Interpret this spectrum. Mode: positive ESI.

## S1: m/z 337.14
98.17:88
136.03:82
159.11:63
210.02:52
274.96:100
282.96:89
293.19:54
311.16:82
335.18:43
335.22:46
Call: Ion formula probably C16H21N2O6+. The call may need more than this one scan. Observed at 3.4 min.

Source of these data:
MS platform: maXis
Preparation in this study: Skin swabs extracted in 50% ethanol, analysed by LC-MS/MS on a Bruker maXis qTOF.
Sample metadata: run type: standard; material: beauty product
Data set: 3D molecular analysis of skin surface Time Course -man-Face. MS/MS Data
